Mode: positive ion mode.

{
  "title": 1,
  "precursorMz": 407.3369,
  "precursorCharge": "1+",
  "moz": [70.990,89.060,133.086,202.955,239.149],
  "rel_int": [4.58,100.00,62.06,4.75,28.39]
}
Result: Likely Laureth-5, CCCCCCCCCCCCOCCOCCOCCOCCOCCO or a close isomer (C22H46O6, [M+H]+). Likely class: Organooxygen compounds. Confidence 0.74. RT 7.0 min.
Assigned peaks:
m/z 239.149 C10H23O6+ (C12H24 lost)
Ranked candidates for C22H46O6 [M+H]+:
Laureth-5, CCCCCCCCCCCCOCCOCCOCCOCCOCCO (0.74)
none of these (0.26)

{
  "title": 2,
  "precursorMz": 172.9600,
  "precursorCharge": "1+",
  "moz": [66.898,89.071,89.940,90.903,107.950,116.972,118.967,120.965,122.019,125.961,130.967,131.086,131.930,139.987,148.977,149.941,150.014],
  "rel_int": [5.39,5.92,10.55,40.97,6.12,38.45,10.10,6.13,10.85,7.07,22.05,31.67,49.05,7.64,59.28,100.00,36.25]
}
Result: Reads as inorganic or metal-containing ion. Confidence 0.80. RT 7.0 min.

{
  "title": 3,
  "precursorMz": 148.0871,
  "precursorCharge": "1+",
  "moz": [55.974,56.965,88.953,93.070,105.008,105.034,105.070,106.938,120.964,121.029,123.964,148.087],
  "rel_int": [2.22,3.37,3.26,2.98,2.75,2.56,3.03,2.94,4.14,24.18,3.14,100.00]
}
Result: Ion formula C8H10N3+; adduct and structure open. A better scan would help confirm this. RT 6.9 min.

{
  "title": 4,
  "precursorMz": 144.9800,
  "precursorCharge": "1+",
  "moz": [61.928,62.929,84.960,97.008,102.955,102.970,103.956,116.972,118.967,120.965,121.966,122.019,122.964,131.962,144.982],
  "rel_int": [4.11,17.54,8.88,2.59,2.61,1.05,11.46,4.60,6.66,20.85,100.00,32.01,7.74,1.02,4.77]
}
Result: Reads as inorganic or metal-containing ion. Confidence 0.80. RT 7.1 min.

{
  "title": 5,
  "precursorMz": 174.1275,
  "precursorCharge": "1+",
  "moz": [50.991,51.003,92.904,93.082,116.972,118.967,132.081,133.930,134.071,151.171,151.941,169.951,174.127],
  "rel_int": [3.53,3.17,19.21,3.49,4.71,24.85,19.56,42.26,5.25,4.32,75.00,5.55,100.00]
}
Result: Best ion formula, uncertain: C12H16N+. A better scan would help confirm this. Much of the strong signal is not assigned to this ion. RT 7.0 min.

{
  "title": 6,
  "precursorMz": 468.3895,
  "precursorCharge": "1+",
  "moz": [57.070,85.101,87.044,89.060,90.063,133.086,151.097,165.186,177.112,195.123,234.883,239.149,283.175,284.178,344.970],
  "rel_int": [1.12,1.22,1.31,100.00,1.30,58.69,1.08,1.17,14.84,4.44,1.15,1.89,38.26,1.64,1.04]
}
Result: Ion C24H54NO7+, likely [M+NH4]+ of C24H50O7; structure open. Likely class: Organooxygen compounds. Confidence 0.84. RT 7.0 min.
Assigned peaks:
m/z 283.175 C12H27O7+ (C12H27N lost)
m/z 195.123 C8H19O5+
Ranked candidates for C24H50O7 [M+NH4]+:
Hexaethylene glycol monododecyl ether, CCCCCCCCCCCCOCCOCCOCCOCCOCCOCCO (0.38)
CCCCCCCCCCC(C)OCCOCCOCCOCCOCCOCCO (in silico) (0.05)
none of these (0.57)

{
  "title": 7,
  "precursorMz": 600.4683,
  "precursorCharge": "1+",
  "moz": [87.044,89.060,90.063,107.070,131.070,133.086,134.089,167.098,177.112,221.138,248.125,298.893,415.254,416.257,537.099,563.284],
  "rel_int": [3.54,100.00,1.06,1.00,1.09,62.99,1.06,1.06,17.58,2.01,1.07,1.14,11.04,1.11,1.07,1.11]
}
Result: Likely Polidocanol, CCCCCCCCCCCCOCCOCCOCCOCCOCCOCCOCCOCCOCCO or a close isomer (C30H62O10, [M+NH4]+). Likely class: Organooxygen compounds. Confidence 0.86. RT 6.9 min.
Assigned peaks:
m/z 415.254 C18H39O10+ (C12H27N lost)
m/z 177.112 C8H17O4+
m/z 133.086 C6H13O3+
m/z 89.060 C4H9O2+
Ranked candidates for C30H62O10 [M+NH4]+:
Polidocanol, CCCCCCCCCCCCOCCOCCOCCOCCOCCOCCOCCOCCOCCO (0.86)
none of these (0.14)

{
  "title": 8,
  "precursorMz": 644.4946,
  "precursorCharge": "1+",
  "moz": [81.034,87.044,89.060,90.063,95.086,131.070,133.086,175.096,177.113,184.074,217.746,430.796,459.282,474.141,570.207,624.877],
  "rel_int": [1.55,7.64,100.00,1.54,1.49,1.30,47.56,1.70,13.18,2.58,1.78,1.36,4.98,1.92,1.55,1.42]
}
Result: Ion C32H70NO11+, likely [M+NH4]+ of C32H66O11; structure open. Likely class: Organooxygen compounds. Confidence 0.89. RT 6.9 min.
Assigned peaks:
m/z 459.282 C20H43O11+ (C12H27N lost)
m/z 177.113 C8H17O4+
m/z 133.086 C6H13O3+
m/z 89.060 C4H9O2+
m/z 87.044 C4H7O2+
Ranked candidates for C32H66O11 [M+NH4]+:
CCCCCCCCCCCCOCCOCCOCCOCCOCCOCCOCCOCCOCCOCCO (0.37)
CC(C)CC(C)CC(CC(C)C)OCCOCCOCCOCCOCCOCCOCCOCCOCCOCCO (0.06)
CCCCCCCCCCC(C)OCCOCCOCCOCCOCCOCCOCCOCCOCCOCCO (in silico) (0.04)
none of these (0.53)

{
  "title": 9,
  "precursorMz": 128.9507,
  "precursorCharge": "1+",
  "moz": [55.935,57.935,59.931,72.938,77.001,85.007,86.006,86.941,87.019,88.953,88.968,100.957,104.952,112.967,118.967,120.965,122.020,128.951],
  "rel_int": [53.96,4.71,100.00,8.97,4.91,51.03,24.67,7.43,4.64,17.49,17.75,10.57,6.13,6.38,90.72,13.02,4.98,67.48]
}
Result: Reads as inorganic or metal-containing ion. Confidence 0.80. RT 7.1 min.

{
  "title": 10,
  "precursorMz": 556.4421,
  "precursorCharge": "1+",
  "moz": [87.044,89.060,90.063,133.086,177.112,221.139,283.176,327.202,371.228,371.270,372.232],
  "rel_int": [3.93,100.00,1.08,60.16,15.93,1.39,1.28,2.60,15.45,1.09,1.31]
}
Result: Likely Octaethylene glycol monododecyl ether, CCCCCCCCCCCCOCCOCCOCCOCCOCCOCCOCCOCCO or a close isomer (C28H58O9, [M+NH4]+). Likely class: Organooxygen compounds. Confidence 0.75. RT 6.9 min.
Assigned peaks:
m/z 371.228 C16H35O9+ (C12H27N lost)
m/z 177.112 C8H17O4+
m/z 133.086 C6H13O3+
m/z 89.060 C4H9O2+
Ranked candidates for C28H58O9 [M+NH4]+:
Octaethylene glycol monododecyl ether, CCCCCCCCCCCCOCCOCCOCCOCCOCCOCCOCCOCCO (0.75)
none of these (0.25)

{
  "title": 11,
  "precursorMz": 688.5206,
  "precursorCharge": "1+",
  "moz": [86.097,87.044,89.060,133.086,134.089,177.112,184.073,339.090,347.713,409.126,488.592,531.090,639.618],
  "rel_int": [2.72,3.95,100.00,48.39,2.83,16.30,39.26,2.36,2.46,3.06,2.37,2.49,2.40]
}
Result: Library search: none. No formula scored well. Small ions: 133.086 C6H13O3+, 89.060 C4H9O2+. Possible markers: 133.086 (polyethylene glycol unit), 89.060 (polyethylene glycol unit). RT 6.9 min.

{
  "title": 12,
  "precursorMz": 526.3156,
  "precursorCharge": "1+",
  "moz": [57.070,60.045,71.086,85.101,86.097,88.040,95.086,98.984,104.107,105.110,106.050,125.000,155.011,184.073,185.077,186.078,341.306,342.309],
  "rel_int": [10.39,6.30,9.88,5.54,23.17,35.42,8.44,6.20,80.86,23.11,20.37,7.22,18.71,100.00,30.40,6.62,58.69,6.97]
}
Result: A weak lead: LPS 18:0, C24H48NO9P, [M+H]+. Confidence 0.66. RT 6.9 min.
Assigned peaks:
m/z 341.306 C21H41O3+ (C3H8NO6P lost)
m/z 184.073 C5H15NO4P+
m/z 155.011 C3H8O5P+
m/z 125.000 C2H6O4P+
m/z 106.050 C3H8NO3+
m/z 104.107 C5H14NO+
m/z 98.984 H4O4P+
m/z 95.086 C7H11+
m/z 88.040 C3H6NO2+
m/z 86.097 C5H12N+
m/z 85.101 C6H13+
m/z 71.086 C5H11+
m/z 60.045 C2H6NO+
m/z 57.070 C4H9+

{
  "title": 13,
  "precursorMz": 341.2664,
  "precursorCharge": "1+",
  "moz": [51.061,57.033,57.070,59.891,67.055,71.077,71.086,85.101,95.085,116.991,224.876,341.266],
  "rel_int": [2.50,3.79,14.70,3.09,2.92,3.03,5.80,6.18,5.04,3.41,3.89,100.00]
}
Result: Tentatively Triethylene Glycol Monododecyl Ether, CCCCCCCCCCCCOCCOCCOCCO or a related isomer (C18H38O4, [M+Na]+). Likely class: Organooxygen compounds. Another ion of the same compound would help confirm this. Confidence 0.65. RT 7.1 min.
Assigned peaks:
m/z 341.266 precursor
m/z 95.085 C7H11+
m/z 85.101 C6H13+
m/z 71.086 C5H11+
m/z 67.055 C5H7+
m/z 57.070 C4H9+
m/z 57.033 C3H5O+

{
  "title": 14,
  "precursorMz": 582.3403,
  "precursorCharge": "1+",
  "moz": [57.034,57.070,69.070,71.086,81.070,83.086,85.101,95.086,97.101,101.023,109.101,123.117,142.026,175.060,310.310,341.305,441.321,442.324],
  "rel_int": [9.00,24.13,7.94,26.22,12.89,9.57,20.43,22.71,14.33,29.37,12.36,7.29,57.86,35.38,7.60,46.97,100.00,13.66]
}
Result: A weak lead: PE 22:1;O2, C27H52NO10P, [M+H]+. Confidence 0.89. RT 6.9 min.
Assigned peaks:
m/z 441.321 C25H45O6+ (C2H8NO4P lost)
m/z 341.305 C21H41O3+
m/z 310.310 C20H40NO+
m/z 175.060 C7H11O5+
m/z 142.026 C2H9NO4P+
m/z 123.117 C9H15+
m/z 109.101 C8H13+
m/z 101.023 C4H5O3+
m/z 97.101 C7H13+
m/z 95.086 C7H11+
m/z 85.101 C6H13+
m/z 83.086 C6H11+
m/z 81.070 C6H9+
m/z 71.086 C5H11+
m/z 69.070 C5H9+
m/z 57.070 C4H9+
m/z 57.034 C3H5O+

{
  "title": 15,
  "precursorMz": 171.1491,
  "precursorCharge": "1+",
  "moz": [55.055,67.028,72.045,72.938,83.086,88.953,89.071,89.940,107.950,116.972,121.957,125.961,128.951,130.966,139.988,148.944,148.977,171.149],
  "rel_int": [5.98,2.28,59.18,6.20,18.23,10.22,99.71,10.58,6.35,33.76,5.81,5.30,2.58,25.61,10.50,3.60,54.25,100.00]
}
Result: Tentatively 3-Cyclohexyl-1,1-dimethylurea, CN(C)C(=O)NC1CCCCC1 or a related isomer (C9H18N2O, [M+H]+). Confidence 0.51. RT 7.0 min.
Assigned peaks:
m/z 171.149 precursor
m/z 89.071 C3H9N2O+ (C6H10 lost)
m/z 83.086 C6H11+ (C3H8N2O lost)
m/z 72.045 C3H6NO+ (C6H13N lost)
m/z 55.055 C4H7+ (C5H12N2O lost)
Ranked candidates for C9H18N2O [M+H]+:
3-Cyclohexyl-1,1-dimethylurea, CN(C)C(=O)NC1CCCCC1 (0.47)
none of these (0.53)

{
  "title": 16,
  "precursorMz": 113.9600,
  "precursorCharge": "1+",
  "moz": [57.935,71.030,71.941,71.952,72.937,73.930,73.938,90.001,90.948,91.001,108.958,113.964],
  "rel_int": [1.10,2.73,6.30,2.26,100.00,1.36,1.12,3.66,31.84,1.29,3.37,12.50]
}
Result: Reads as inorganic or metal-containing ion. Confidence 0.80. RT 6.9 min.

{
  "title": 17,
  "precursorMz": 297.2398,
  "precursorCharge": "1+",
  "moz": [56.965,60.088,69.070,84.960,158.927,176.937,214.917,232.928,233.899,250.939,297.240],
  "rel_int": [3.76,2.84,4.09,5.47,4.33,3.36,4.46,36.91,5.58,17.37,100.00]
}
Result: Reads as inorganic or metal-containing ion. Confidence 0.80. RT 7.0 min.

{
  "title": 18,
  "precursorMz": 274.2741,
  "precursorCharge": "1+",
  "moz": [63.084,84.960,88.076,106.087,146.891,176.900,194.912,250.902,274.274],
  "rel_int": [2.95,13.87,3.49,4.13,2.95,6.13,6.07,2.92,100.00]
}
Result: Best ion formula, uncertain: C16H36NO2+. RT 7.0 min.

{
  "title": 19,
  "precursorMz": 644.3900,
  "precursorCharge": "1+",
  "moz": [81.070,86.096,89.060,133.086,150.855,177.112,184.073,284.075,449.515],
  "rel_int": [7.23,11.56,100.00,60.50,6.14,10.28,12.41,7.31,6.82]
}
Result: Ion formula C31H60NNaO9P+; adduct and structure open. Likely class: Glycerophospholipids. A better scan would help confirm this. Confidence 0.92. RT 6.9 min.
Assigned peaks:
m/z 86.096 C5H12N+
m/z 81.070 C6H9+

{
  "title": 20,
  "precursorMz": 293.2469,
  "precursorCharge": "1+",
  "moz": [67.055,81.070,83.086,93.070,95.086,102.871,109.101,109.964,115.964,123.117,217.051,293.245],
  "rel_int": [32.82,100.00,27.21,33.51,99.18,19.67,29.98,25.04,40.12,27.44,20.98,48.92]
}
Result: Likely the lipid FA 18:3 methyl ester (C19H32O2, [M+H]+). Confidence 0.70. RT 7.1 min.
Assigned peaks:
m/z 293.245 precursor
m/z 123.117 C9H15+ (C10H18O2 lost)
m/z 109.101 C8H13+ (C11H20O2 lost)
m/z 95.086 C7H11+ (C12H22O2 lost)
m/z 93.070 C7H9+
m/z 83.086 C6H11+
m/z 81.070 C6H9+
m/z 67.055 C5H7+

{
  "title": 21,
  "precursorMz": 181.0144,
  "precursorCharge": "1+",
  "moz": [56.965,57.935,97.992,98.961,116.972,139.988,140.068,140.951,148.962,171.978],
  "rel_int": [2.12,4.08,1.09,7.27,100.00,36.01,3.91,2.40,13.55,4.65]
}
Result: Reads as inorganic or metal-containing ion. Confidence 0.80. RT 7.1 min.

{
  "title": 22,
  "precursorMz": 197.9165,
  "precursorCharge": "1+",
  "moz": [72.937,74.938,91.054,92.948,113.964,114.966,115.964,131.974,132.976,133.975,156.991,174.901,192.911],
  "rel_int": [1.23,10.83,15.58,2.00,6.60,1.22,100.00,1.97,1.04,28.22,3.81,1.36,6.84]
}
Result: Reads as inorganic or metal-containing ion. Confidence 0.80. RT 7.1 min.

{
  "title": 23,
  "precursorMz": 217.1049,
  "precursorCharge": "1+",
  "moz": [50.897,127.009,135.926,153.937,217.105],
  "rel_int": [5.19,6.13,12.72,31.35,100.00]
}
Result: Reads as inorganic or metal-containing ion. A better scan would help confirm this. Confidence 0.78. RT 7.2 min.

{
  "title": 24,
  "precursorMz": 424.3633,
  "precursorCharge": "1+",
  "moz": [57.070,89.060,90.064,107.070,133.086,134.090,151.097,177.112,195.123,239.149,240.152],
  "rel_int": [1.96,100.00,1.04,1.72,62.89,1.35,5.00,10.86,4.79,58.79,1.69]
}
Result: Likely Laureth-5, CCCCCCCCCCCCOCCOCCOCCOCCOCCO or a close isomer (C22H46O6, [M+NH4]+). Likely class: Organooxygen compounds. Confidence 0.78. RT 7.0 min.
Assigned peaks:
m/z 239.149 C10H23O6+ (C12H27N lost)
m/z 195.123 C8H19O5+
m/z 151.097 C6H15O4+
Ranked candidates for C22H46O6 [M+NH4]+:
Laureth-5, CCCCCCCCCCCCOCCOCCOCCOCCOCCO (0.49)
CCCCCCCCCCC(C)OCCOCCOCCOCCOCCO (0.17)
CCCCCCCCCC(CC)OCCOCCOCCOCCOCCO (0.09)
CCCCCCCC(CCCC)OCCOCCOCCOCCOCCO (0.04)
none of these (0.21)

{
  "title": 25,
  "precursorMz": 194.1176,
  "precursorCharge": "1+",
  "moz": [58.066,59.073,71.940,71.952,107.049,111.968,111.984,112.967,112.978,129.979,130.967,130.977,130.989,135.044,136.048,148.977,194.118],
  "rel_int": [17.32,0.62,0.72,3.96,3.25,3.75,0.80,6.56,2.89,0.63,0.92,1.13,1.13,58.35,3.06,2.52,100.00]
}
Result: Ion C11H16NO2+, likely [M]+ of C11H16NO2; structure open. Confidence 0.79. RT 7.1 min.
Assigned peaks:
m/z 194.118 precursor
m/z 135.044 C8H7O2+ (C3H9N lost)
m/z 107.049 C7H7O+ (C4H9NO lost)
m/z 58.066 C3H8N+ (C8H8O2 lost)
Ranked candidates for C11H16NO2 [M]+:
(4-carboxyphenyl)methyl-trimethylazanium, C[N+](C)(C)Cc1ccc(C(=O)O)cc1 (0.48)
(3-carboxyphenyl)methyl-trimethylazanium, C[N+](C)(C)Cc1cccc(C(=O)O)c1 (0.03)
none of these (0.49)

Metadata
Sample origin: Mus musculus
MS platform: Q Exactive
Preparation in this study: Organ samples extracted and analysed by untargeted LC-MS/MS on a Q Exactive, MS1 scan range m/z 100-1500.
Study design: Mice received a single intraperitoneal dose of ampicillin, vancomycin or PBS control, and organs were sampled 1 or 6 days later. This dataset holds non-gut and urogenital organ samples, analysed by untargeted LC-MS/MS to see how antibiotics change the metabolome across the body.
Sample: sex: female
Data set: ABX 3D Mouse Plates 22-28
Repository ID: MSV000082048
